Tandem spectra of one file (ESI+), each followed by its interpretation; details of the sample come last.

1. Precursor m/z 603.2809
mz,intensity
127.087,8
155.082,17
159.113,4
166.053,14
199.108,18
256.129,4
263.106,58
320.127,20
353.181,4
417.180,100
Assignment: Likely formula C25H42N6O9S ([M+H]+, ion C25H43N6O9S+). Class: Polypeptides. Confidence 0.75. Elutes at 68 s.
Annotated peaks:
417.180: C17H29N4O6S+
199.108: C9H15N2O3+
166.053: C5H12NO3S+
155.082: C7H11N2O2+
127.087: C6H11N2O+

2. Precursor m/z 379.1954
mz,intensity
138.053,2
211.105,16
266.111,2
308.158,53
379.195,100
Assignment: Tentative composition C16H28N4NaO5+. Confidence 0.66. Elutes at 71 s.
Annotated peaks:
379.195: C16H28N4NaO5+ (precursor)
308.158: C13H23N3NaO4+ (C3H5NO lost)
211.105: C8H16N2NaO3+

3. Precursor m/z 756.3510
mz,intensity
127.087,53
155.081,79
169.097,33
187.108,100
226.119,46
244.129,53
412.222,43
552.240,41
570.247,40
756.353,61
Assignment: Tentative composition C31H50N9O13+. Confidence 0.56. Elutes at 71 s.
Annotated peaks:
756.353: C31H50N9O13+ (precursor)
244.129: C10H18N3O4+
226.119: C10H16N3O3+
187.108: C8H15N2O3+
169.097: C8H13N2O2+
155.081: C7H11N2O2+
127.087: C6H11N2O+

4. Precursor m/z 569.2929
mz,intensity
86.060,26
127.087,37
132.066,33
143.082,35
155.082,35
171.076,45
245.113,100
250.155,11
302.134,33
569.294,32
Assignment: Tentative composition C25H41N6O9+. Confidence 0.65. Elutes at 71 s.
Annotated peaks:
569.294: C25H41N6O9+ (precursor)
302.134: C12H20N3O6+
250.155: C13H20N3O2+
245.113: C10H17N2O5+
171.076: C7H11N2O3+
155.082: C7H11N2O2+
143.082: C6H11N2O2+
132.066: C5H10NO3+
127.087: C6H11N2O+
86.060: C4H8NO+
Possible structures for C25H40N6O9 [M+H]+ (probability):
CC(C)CC(NC(=O)C1CCCN1C(=O)CN)C(=O)NCC(=O)N1CC(O)CC1C(=O)N1CC(O)CC1C(=O)O (in silico) (0.14)
not listed (0.86)

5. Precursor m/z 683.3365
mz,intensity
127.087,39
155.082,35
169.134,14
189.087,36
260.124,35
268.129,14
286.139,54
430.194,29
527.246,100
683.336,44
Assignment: Likely formula C29H46N8O11 ([M+H]+, ion C29H47N8O11+). Confidence 0.85. Elutes at 72 s.
Annotated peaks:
683.336: C29H47N8O11+ (precursor)
527.246: C22H35N6O9+
430.194: C17H28N5O8+
286.139: C12H20N3O5+
268.129: C12H18N3O4+
260.124: C10H18N3O5+
189.087: C7H13N2O4+
169.134: C9H17N2O+
155.082: C7H11N2O2+
127.087: C6H11N2O+

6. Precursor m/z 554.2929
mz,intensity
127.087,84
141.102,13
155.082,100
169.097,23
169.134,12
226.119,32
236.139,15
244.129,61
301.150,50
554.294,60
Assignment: Likely formula C24H39N7O8 ([M+H]+, ion C24H40N7O8+). Class: Polypeptides. Confidence 0.84. Elutes at 73 s.
Annotated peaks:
554.294: C24H40N7O8+ (precursor)
301.150: C12H21N4O5+
244.129: C10H18N3O4+
236.139: C12H18N3O2+
226.119: C10H16N3O3+
169.134: C9H17N2O+
169.097: C8H13N2O2+
155.082: C7H11N2O2+
141.102: C7H13N2O+
127.087: C6H11N2O+
Possible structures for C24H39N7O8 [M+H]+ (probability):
CC(NC(=O)C1CCCN1C(=O)CNC(=O)C(NC(=O)C1CCCN1C(=O)CN)C(C)C)C(=O)NCC(=O)O (in silico) (0.13)
not listed (0.87)

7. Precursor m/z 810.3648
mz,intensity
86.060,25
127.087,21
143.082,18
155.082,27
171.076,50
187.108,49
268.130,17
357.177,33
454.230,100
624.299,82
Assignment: Likely formula C34H51N9O14 ([M+H]+, ion C34H52N9O14+). Confidence 0.75. Elutes at 73 s.
Annotated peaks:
187.108: C8H15N2O3+
171.076: C7H11N2O3+
155.082: C7H11N2O2+
143.082: C6H11N2O2+
127.087: C6H11N2O+
86.060: C4H8NO+
Possible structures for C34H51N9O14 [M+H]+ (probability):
CC(NC(=O)C1CCCN1C(=O)CNC(=O)C1CC(O)CN1C(=O)C1CCCN1C(=O)CNC(=O)C1CC(O)CN1C(=O)C(CCC(=O)O)NC(=O)CN)C(=O)O (in silico) (0.14)
not listed (0.86)

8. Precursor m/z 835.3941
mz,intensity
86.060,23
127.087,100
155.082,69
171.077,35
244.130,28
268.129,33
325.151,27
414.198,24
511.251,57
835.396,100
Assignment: Likely formula C36H54N10O13 ([M+H]+, ion C36H55N10O13+). Confidence 0.85. Elutes at 74 s.
Annotated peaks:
835.396: C36H55N10O13+ (precursor)
268.129: C12H18N3O4+
244.130: C10H18N3O4+
171.077: C7H11N2O3+
155.082: C7H11N2O2+
127.087: C6H11N2O+
86.060: C4H8NO+
Possible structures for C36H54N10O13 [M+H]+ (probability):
CC(NC(=O)C1CCCN1C(=O)CNC(=O)C1CC(O)CN1C(=O)C1CCCN1C(=O)CNC(=O)C1CC(O)CN1C(=O)C1CCCN1C(=O)CN)C(=O)NCC(=O)O (in silico) (0.18)
not listed (0.82)

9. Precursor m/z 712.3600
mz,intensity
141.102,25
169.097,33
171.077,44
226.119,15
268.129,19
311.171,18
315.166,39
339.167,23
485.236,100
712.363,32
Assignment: Fragments with one fitting formula: 171.077 C7H11N2O3+, 169.097 C8H13N2O2+, 141.102 C7H13N2O+. Formula candidates: C29H54N5O15+ 0.14. Elutes at 76 s.

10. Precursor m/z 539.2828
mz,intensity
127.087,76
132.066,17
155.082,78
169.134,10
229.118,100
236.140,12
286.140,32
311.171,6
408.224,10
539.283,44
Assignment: Tentative composition C24H39N6O8+. Confidence 0.61. Elutes at 77 s.
Annotated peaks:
539.283: C24H39N6O8+ (precursor)
408.224: C19H30N5O5+
286.140: C12H20N3O5+
236.140: C12H18N3O2+
229.118: C10H17N2O4+
169.134: C9H17N2O+
155.082: C7H11N2O2+
132.066: C5H10NO3+
127.087: C6H11N2O+

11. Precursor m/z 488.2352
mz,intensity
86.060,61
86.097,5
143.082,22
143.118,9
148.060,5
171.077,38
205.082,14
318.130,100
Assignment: [M+H]+ of C20H33N5O9; a weak lead is CC(C)CC(NC(=O)CN)C(=O)N1CC(O)CC1C(=O)NCC(=O)NC(CCC(=O)O)C(=O)O or something close to it. Class: Carboxylic acids and derivatives. Confidence 0.52. Elutes at 78 s.
Annotated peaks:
318.130: C12H20N3O7+
205.082: C7H13N2O5+
171.077: C7H11N2O3+
148.060: C5H10NO4+
143.118: C7H15N2O+
143.082: C6H11N2O2+
86.097: C5H12N+
86.060: C4H8NO+
Possible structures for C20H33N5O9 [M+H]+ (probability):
CC(C)CC(NC(=O)CN)C(=O)N1CC(O)CC1C(=O)NCC(=O)NC(CCC(=O)O)C(=O)O (0.41)
CCC(C)C(NC(=O)CN)C(=O)N1CC(O)CC1C(=O)NCC(=O)NC(CCC(=O)O)C(=O)O (in silico) (0.04)
not listed (0.55)

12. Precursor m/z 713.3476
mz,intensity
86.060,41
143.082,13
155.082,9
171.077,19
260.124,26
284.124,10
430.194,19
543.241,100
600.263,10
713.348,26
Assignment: Fragments with one fitting formula: 171.077 C7H11N2O3+, 155.082 C7H11N2O2+, 143.082 C6H11N2O2+, 86.060 C4H8NO+. Elutes at 82 s.

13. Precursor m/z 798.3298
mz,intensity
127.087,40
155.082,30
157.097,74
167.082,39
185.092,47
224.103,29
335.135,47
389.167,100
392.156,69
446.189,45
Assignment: Fragments with one fitting formula: 167.082 C8H11N2O2+, 157.097 C7H13N2O2+, 155.082 C7H11N2O2+, 127.087 C6H11N2O+. Elutes at 84 s.

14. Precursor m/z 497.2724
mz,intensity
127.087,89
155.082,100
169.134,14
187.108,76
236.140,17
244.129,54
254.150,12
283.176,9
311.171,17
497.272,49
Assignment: Likely CC(NC(=O)C1CCCN1C(=O)CNC(=O)C(NC(=O)C1CCCN1C(=O)CN)C(C)C)C(=O)O or a close isomer (C22H36N6O7, [M+H]+). Class: Polypeptides. Confidence 0.76. Elutes at 86 s.
Annotated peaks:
497.272: C22H37N6O7+ (precursor)
311.171: C14H23N4O4+
254.150: C12H20N3O3+
244.129: C10H18N3O4+
236.140: C12H18N3O2+
187.108: C8H15N2O3+
169.134: C9H17N2O+
155.082: C7H11N2O2+
127.087: C6H11N2O+
Possible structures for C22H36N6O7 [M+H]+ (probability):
CC(NC(=O)C1CCCN1C(=O)CNC(=O)C(NC(=O)C1CCCN1C(=O)CN)C(C)C)C(=O)O (0.76)
not listed (0.24)

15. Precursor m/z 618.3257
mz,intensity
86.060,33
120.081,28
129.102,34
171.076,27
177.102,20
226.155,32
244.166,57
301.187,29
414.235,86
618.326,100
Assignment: Likely NCCCCC(NC(=O)C1CCCN1C(=O)CNC(=O)C1CC(O)CN1C(=O)C(Cc1ccccc1)NC(=O)CN)C(=O)O or a close isomer (C29H43N7O8, [M+H]+). Class: Carboxylic acids and derivatives. Confidence 0.75. Elutes at 86 s.
Annotated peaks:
618.326: C29H44N7O8+ (precursor)
414.235: C18H32N5O6+
301.187: C13H25N4O4+
244.166: C11H22N3O3+
226.155: C11H20N3O2+
177.102: C10H13N2O+
171.076: C7H11N2O3+
129.102: C6H13N2O+
120.081: C8H10N+
86.060: C4H8NO+
Possible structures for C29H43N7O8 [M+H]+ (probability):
NCCCCC(NC(=O)C1CCCN1C(=O)CNC(=O)C1CC(O)CN1C(=O)C(Cc1ccccc1)NC(=O)CN)C(=O)O (0.75)
not listed (0.25)

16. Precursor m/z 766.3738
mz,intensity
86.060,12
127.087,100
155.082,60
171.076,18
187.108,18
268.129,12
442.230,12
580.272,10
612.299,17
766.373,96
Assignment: Likely formula C33H51N9O12 ([M+H]+, ion C33H52N9O12+). Class: Polypeptides. Confidence 0.81. Elutes at 88 s.
Annotated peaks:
766.373: C33H52N9O12+ (precursor)
612.299: C26H42N7O10+
580.272: C25H38N7O9+
268.129: C12H18N3O4+
187.108: C8H15N2O3+
171.076: C7H11N2O3+
155.082: C7H11N2O2+
127.087: C6H11N2O+
86.060: C4H8NO+

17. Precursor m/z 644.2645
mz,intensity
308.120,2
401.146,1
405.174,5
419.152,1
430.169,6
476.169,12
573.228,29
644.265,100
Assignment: Likely formula C27H39N7O10 ([M+Na]+, ion C27H39N7NaO10+). Class: Polypeptides. Another ion of the same compound would help confirm this. Confidence 0.88. Elutes at 89 s.
Annotated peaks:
644.265: C27H39N7NaO10+ (precursor)
573.228: C24H34N6NaO9+ (C3H5NO lost)
308.120: C9H18N5O7+

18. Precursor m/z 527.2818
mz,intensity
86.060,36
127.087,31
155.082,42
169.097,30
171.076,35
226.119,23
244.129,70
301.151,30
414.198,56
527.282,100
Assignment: Tentative composition C23H39N6O8+. Confidence 0.62. Elutes at 89 s.
Annotated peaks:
527.282: C23H39N6O8+ (precursor)
414.198: C17H28N5O7+
301.151: C12H21N4O5+
244.129: C10H18N3O4+
226.119: C10H16N3O3+
171.076: C7H11N2O3+
169.097: C8H13N2O2+
155.082: C7H11N2O2+
127.087: C6H11N2O+
86.060: C4H8NO+

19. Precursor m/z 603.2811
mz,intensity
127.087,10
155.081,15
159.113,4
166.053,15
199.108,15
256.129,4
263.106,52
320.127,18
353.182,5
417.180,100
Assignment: Likely formula C25H42N6O9S ([M+H]+, ion C25H43N6O9S+). Class: Polypeptides. Confidence 0.75. Elutes at 89 s.
Annotated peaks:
417.180: C17H29N4O6S+
199.108: C9H15N2O3+
166.053: C5H12NO3S+
155.081: C7H11N2O2+
127.087: C6H11N2O+

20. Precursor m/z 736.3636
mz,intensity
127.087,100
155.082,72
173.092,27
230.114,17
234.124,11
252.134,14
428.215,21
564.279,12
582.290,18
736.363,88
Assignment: Likely formula C32H49N9O11 ([M+H]+, ion C32H50N9O11+). A better scan would help confirm this. Confidence 0.70. Elutes at 90 s.
Annotated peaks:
736.363: C32H50N9O11+ (precursor)
252.134: C12H18N3O3+
234.124: C12H16N3O2+
230.114: C9H16N3O4+
173.092: C7H13N2O3+
155.082: C7H11N2O2+
127.087: C6H11N2O+
Possible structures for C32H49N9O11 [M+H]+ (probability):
CC(NC(=O)C1CCCN1C(=O)CNC(=O)C(C)NC(=O)C1CCCN1C(=O)CNC(=O)C1CC(O)CN1C(=O)C1CCCN1C(=O)CN)C(=O)O (in silico) (0.10)
not listed (0.90)

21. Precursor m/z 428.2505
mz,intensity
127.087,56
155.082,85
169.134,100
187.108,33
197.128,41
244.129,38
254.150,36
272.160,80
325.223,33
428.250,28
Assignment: Likely formula C19H33N5O6 ([M+H]+, ion C19H34N5O6+). Confidence 0.85. Elutes at 90 s.
Annotated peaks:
428.250: C19H34N5O6+ (precursor)
325.223: C16H29N4O3+
272.160: C12H22N3O4+
254.150: C12H20N3O3+
244.129: C10H18N3O4+
197.128: C10H17N2O2+
187.108: C8H15N2O3+
169.134: C9H17N2O+
155.082: C7H11N2O2+
127.087: C6H11N2O+
Possible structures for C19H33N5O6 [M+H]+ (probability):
CC(C)C(N)C(=O)N1CCCC1C(=O)NCC(=O)NC(C(=O)NCC(=O)O)C(C)C (0.10)
not listed (0.90)

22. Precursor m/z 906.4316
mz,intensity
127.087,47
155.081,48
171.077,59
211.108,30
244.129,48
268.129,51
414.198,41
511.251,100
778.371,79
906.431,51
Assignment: Tentative composition C39H60N11O14+. Confidence 0.52. Elutes at 91 s.
Annotated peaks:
906.431: C39H60N11O14+ (precursor)
268.129: C12H18N3O4+
244.129: C10H18N3O4+
211.108: C10H15N2O3+
171.077: C7H11N2O3+
155.081: C7H11N2O2+
127.087: C6H11N2O+

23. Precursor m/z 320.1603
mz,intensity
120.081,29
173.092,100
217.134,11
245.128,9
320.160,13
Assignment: Likely Phe-Pro-Gly, NC(Cc1ccccc1)C(=O)N1CCCC1C(=O)NCC(=O)O or a close isomer (C16H21N3O4, [M+H]+). Class: Carboxylic acids and derivatives. Confidence 0.81. Elutes at 93 s.
Annotated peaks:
320.160: C16H22N3O4+ (precursor)
245.128: C14H17N2O2+ (C2H5NO2 lost)
217.134: C13H17N2O+
173.092: C7H13N2O3+
120.081: C8H10N+
Possible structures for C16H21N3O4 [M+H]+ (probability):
Phe-Pro-Gly, NC(Cc1ccccc1)C(=O)N1CCCC1C(=O)NCC(=O)O (0.81)
not listed (0.19)

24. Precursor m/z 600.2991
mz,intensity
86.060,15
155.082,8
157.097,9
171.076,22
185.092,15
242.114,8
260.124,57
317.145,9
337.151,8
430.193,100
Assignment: Likely formula C25H41N7O10 ([M+H]+, ion C25H42N7O10+). Confidence 0.80. Elutes at 94 s.
Annotated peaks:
430.193: C17H28N5O8+
260.124: C10H18N3O5+
242.114: C10H16N3O4+
185.092: C8H13N2O3+
171.076: C7H11N2O3+
157.097: C7H13N2O2+
155.082: C7H11N2O2+
86.060: C4H8NO+

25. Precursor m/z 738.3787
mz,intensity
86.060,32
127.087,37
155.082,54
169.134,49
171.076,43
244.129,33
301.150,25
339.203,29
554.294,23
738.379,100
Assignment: Tentative composition C32H52N9O11+. Confidence 0.74. Elutes at 94 s.
Annotated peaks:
738.379: C32H52N9O11+ (precursor)
554.294: C24H40N7O8+
244.129: C10H18N3O4+
171.076: C7H11N2O3+
169.134: C9H17N2O+
155.082: C7H11N2O2+
127.087: C6H11N2O+
86.060: C4H8NO+

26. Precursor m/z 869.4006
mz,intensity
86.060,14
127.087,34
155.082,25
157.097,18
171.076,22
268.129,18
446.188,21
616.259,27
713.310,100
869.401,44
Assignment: Tentative composition C36H57N10O15+. Confidence 0.63. Elutes at 94 s.
Annotated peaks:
869.401: C36H57N10O15+ (precursor)
268.129: C12H18N3O4+
171.076: C7H11N2O3+
157.097: C7H13N2O2+
155.082: C7H11N2O2+
127.087: C6H11N2O+
86.060: C4H8NO+

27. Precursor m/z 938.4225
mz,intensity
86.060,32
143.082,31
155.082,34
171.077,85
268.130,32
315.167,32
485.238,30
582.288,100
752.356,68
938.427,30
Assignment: Tentative composition C39H60N11O16+. Confidence 0.67. Elutes at 95 s.
Annotated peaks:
938.427: C39H60N11O16+ (precursor)
171.077: C7H11N2O3+
155.082: C7H11N2O2+
143.082: C6H11N2O2+
86.060: C4H8NO+

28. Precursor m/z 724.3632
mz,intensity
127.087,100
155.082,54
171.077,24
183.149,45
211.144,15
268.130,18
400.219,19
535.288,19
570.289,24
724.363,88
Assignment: Fragments with one fitting formula: 171.077 C7H11N2O3+, 155.082 C7H11N2O2+, 127.087 C6H11N2O+. Formula candidates: C31H50N9O11+ 0.37. Elutes at 95 s.

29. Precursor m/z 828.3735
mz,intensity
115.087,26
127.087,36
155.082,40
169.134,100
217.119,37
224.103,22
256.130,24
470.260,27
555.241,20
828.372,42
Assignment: Tentative composition C34H54N9O15+. Confidence 0.59. Elutes at 95 s.
Annotated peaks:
828.372: C34H54N9O15+ (precursor)
256.130: C11H18N3O4+
224.103: C10H14N3O3+
169.134: C9H17N2O+
155.082: C7H11N2O2+
127.087: C6H11N2O+
115.087: C5H11N2O+

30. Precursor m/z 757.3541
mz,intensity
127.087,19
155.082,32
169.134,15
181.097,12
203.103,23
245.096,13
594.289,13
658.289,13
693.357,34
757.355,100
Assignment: Fragments with one fitting formula: 169.134 C9H17N2O+, 155.082 C7H11N2O2+, 127.087 C6H11N2O+. Elutes at 96 s.

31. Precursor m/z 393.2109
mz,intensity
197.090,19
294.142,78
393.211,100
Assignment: Likely formula C17H30N4O5 ([M+Na]+, ion C17H30N4NaO5+). Confidence 0.84. Elutes at 97 s.
Annotated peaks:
393.211: C17H30N4NaO5+ (precursor)
294.142: C12H21N3NaO4+ (C5H9NO lost)
197.090: C7H14N2NaO3+
Possible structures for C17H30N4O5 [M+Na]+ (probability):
CC(C)C(N)C(=O)NCC(=O)N1CCCC1C(=O)NC(C(=O)O)C(C)C (in silico) (0.17)
not listed (0.83)

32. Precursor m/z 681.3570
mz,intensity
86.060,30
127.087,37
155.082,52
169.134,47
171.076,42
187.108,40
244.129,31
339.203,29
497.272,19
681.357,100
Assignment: Tentative composition C30H49N8O10+. Confidence 0.54. Elutes at 97 s.
Annotated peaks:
681.357: C30H49N8O10+ (precursor)
497.272: C22H37N6O7+
244.129: C10H18N3O4+
187.108: C8H15N2O3+
171.076: C7H11N2O3+
169.134: C9H17N2O+
155.082: C7H11N2O2+
127.087: C6H11N2O+
86.060: C4H8NO+

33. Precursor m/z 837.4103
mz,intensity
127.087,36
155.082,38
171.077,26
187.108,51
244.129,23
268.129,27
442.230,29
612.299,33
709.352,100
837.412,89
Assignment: Likely formula C36H56N10O13 ([M+H]+, ion C36H57N10O13+). Confidence 0.81. Elutes at 97 s.
Annotated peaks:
837.412: C36H57N10O13+ (precursor)
268.129: C12H18N3O4+
244.129: C10H18N3O4+
187.108: C8H15N2O3+
171.077: C7H11N2O3+
155.082: C7H11N2O2+
127.087: C6H11N2O+

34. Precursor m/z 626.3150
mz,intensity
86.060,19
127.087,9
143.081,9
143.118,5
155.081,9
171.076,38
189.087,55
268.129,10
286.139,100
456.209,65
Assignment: Likely formula C27H43N7O10 ([M+H]+, ion C27H44N7O10+). Confidence 0.86. Elutes at 98 s.
Annotated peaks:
456.209: C19H30N5O8+
286.139: C12H20N3O5+
268.129: C12H18N3O4+
189.087: C7H13N2O4+
171.076: C7H11N2O3+
155.081: C7H11N2O2+
143.118: C7H15N2O+
143.081: C6H11N2O2+
127.087: C6H11N2O+
86.060: C4H8NO+

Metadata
Species: Pseudomonas sp. 1606
Acquired on: Q Exactive
Preparation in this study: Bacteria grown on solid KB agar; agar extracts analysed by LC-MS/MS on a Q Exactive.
This injection: time: 48 h
Data set: Pseud Bac interaction
Tags: Bacterial interactions
Accession: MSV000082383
